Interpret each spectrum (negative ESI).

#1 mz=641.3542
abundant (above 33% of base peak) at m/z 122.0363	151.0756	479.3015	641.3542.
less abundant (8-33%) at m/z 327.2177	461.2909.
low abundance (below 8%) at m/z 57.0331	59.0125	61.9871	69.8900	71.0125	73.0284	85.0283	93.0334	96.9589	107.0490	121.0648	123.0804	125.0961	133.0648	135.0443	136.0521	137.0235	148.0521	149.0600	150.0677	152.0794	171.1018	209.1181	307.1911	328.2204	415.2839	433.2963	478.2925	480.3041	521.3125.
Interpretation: Neutral losses: C6H10O5 to 479.3015, C6H12O6 to 461.2909. Low-mass fragments fit 122.0363 C5H4N3O-. Formula: undetermined. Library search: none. CE 27.5.

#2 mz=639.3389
abundant (above 33% of base peak) at m/z 171.1019	249.1494 [C15H21O3-]	403.2491 [C24H35O5-]	621.3284 [C33H49O11- (H2O lost)]	639.3391 [precursor].
less abundant (8-33%) at m/z 59.0125	61.9871	71.0126	89.0231	101.0233	111.0804	113.0233	125.0962	209.1176	211.1337 [C12H19O3-]	233.1546 [C15H21O2-]	235.0820 [C9H15O7-]	253.0935 [C9H17O8-]	385.2386 [C24H33O4-]	421.2600 [C24H37O6-]	622.3333.
low abundance (below 8%) at m/z 70.0254	73.0283	83.0491	85.0283	87.0074	137.0963	145.0499	161.0449 [C6H9O5-]	205.1597 [C14H21O-]	215.1437 [C15H19O-]	231.1387 [C15H19O2-]	341.2491 [C23H33O2-]	367.2281 [C24H31O3-]	375.2542 [C23H35O4-]	404.2536.
Interpretation: Ion formula probably C33H51O12-. Estimated probability 0.63. CE 27.5.

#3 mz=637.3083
abundant (above 33% of base peak) at m/z 389.2545 [C20H37O7-].
less abundant (8-33%) at m/z 59.0125	301.2020 [C16H29O5-]	371.2434	390.2576	593.3174 [C28H49O13- (CO2 lost)].
low abundance (below 8%) at m/z 57.0331	71.0125	73.0282	85.0282	87.0439	89.0231	101.0232	113.0233	137.0959	139.1116	185.1177	215.1284 [C11H19O4-]	243.1603	329.2330	341.2328	387.2387	594.3216	637.3107 [precursor].
Interpretation: Likely formula C29H50O15 ([M-H]-, ion C29H49O15-). Estimated probability 0.83. CE 27.5.

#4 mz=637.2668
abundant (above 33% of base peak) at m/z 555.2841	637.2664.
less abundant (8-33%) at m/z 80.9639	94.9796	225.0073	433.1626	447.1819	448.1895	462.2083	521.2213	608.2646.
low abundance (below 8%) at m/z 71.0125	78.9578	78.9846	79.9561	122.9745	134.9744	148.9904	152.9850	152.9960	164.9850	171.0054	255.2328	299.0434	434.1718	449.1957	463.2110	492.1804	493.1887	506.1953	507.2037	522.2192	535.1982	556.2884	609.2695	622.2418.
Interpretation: Ion formula probably C36H37N4O7-. CE 27.5.

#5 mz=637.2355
abundant (above 33% of base peak) at m/z 59.0125	71.0126	99.0076	116.9275	535.2038 [C30H33Cl2N4O- (C4H6O3 lost)].
less abundant (8-33%) at m/z 72.9918	73.0282	75.0074	85.0283	89.0231	96.9589	101.0234	113.0232 [C3H3N3O2-•]	119.0491	165.0911 [C5H14ClN4-]	175.0028 [C4H4ClN4O2-]	180.0781 [C8H10N3O2-]	181.0862 [C5H14ClN4O-]	191.0552	293.0458 [C12H10ClN4O3-]	294.0495	295.0554	413.0872 [C27H19Cl2-]	415.0937	536.2073	577.2833	593.2426.
low abundance (below 8%) at m/z 83.0126	87.0074	99.9246	137.0230	149.0450	155.1071	165.0546 [C4H10ClN4O-]	414.0919 [C25H17ClNO3-]	595.2959.
Interpretation: Ion formula probably C34H39Cl2N4O4-. Estimated probability 0.57. CE 27.5.

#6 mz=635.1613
abundant (above 33% of base peak) at m/z 293.0456 [C17H9O5-]	413.0878 [C21H17O9-].
less abundant (8-33%) at m/z 117.0334	175.0028	294.0491	635.1616 [precursor].
low abundance (below 8%) at m/z 59.0125	71.0125	73.0282	101.0234	173.0237	283.0612	311.0561 [C17H11O6-]	414.0911	515.1206.
Interpretation: Tentatively CC(=O)OCC1OC(OC2C(c3c(O)cc(O)c4c(=O)cc(-c5ccc(O)cc5)oc34)OC(CO)C(O)C2O)C(O)C(O)C1O or a related isomer (C29H32O16, [M-H]-). Class: Flavonoids. Estimated probability 0.51. CE 27.5.
Chance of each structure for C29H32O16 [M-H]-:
CC(=O)OCC1OC(OC2C(c3c(O)cc(O)c4c(=O)cc(-c5ccc(O)cc5)oc34)OC(CO)C(O)C2O)C(O)C(O)C1O 0.11
something else 0.89

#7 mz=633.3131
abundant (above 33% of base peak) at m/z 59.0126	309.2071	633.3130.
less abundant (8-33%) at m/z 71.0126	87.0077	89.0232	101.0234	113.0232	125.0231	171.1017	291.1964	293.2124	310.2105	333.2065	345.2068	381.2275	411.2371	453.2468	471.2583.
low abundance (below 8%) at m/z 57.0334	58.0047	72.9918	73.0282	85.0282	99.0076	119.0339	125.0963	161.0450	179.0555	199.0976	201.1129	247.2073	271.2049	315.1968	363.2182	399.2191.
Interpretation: Likely formula C30H50O14 ([M-H]-, ion C30H49O14-). CE 27.5.

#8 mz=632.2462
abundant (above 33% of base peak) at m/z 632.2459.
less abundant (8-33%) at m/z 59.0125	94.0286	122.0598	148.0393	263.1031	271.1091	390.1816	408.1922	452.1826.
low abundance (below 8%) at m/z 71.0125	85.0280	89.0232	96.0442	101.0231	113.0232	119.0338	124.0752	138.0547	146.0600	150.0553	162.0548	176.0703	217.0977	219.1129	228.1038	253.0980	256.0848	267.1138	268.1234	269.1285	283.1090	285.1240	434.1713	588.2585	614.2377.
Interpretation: Neutral losses: H2O to 614.2377, CO2 to 588.2585, C6H12O6 to 452.1826. Formula: undetermined. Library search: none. CE 27.5.

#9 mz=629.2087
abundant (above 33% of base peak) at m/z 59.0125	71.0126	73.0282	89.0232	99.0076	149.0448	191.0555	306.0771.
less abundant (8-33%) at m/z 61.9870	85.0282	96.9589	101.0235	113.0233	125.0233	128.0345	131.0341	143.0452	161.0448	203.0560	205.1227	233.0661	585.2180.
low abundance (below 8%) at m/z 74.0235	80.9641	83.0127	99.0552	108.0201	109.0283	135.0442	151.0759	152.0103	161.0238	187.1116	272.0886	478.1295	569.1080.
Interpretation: The ion is C28H37O16-. CE 27.5.

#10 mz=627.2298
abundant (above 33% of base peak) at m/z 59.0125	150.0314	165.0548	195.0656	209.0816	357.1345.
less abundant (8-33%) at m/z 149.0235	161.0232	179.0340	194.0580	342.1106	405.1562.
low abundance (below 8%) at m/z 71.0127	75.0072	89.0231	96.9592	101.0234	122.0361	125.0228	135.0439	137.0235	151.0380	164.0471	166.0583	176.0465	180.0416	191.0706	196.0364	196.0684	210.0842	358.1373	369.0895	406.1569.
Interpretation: Low-mass fragments fit 150.0314 C6H4N3O2-, 122.0361 C5H4N3O-. Formula: undetermined. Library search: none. CE 27.5.

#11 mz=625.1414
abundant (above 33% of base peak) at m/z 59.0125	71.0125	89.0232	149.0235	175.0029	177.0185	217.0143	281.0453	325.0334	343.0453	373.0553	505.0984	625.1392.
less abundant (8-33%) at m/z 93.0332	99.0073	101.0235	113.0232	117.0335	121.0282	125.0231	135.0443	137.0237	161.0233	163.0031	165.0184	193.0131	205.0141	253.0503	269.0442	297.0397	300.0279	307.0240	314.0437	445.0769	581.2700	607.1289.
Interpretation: Likely formula C27H30O17 ([M-H]-, ion C27H29O17-). CE 27.5.

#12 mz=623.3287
abundant (above 33% of base peak) at m/z 375.2752 [C20H39O6-].
less abundant (8-33%) at m/z 376.2789.
low abundance (below 8%) at m/z 59.0125	88.9868	137.0235	152.0468	196.0372	357.2643 [C20H37O5-]	373.2581	579.3358.
Interpretation: Likely formula C29H52O14 ([M-H]-, ion C29H51O14-). Estimated probability 0.81. CE 27.5.

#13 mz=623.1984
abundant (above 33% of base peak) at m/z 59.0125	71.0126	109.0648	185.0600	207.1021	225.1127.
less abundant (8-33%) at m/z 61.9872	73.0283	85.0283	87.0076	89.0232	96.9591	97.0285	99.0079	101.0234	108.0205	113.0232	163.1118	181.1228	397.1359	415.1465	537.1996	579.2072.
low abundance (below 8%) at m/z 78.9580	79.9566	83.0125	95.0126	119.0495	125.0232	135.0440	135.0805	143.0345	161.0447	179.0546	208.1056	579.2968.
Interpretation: Neutral losses: C3H2O3 to 537.1996. Low-mass fragments fit 108.0205 C4H2N3O-. Formula: undetermined. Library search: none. CE 27.5.

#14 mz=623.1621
abundant (above 33% of base peak) at m/z 308.0326	323.0559 [C18H11O6-]	443.0982 [C22H19O10- (C6H12O6 lost)].
less abundant (8-33%) at m/z 59.0125	71.0126	89.0232	280.0378	341.0666 [C18H13O7-]	444.1013	563.2127	581.2235	623.1594 [precursor].
low abundance (below 8%) at m/z 73.0282	85.0283	101.0234	113.0234	119.0341	149.0237	150.0319	165.0549	195.0657	223.0607 [C11H11O5-]	297.0394	298.0478	299.0567	306.0764	309.0377	324.0596	373.1283	389.1628	419.1755	428.0736	503.1195.
Interpretation: Tentatively COc1cc(-c2cc(=O)c3c(O)cc(O)c(C4OC(CO)C(O)C(O)C4OC4OC(CO)C(O)C(O)C4O)c3o2)ccc1O or a related isomer (C28H32O16, [M-H]-). Estimated probability 0.52. CE 27.5.

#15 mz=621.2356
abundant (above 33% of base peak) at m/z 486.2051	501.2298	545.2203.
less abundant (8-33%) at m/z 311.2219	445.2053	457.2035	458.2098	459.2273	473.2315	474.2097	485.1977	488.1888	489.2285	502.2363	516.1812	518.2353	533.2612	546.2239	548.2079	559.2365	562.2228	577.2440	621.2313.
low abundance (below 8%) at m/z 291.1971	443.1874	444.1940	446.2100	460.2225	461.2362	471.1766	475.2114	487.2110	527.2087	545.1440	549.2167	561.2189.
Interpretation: Likely formula C35H34N4O7 ([M-H]-, ion C35H33N4O7-). CE 27.5.

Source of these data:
Source given for the study: Artocarpus heterophyllus
Instrument: Q Exactive
Study: Reference metabolome of Artocarpus heterophyllus, several tissues, redundant spectra removed
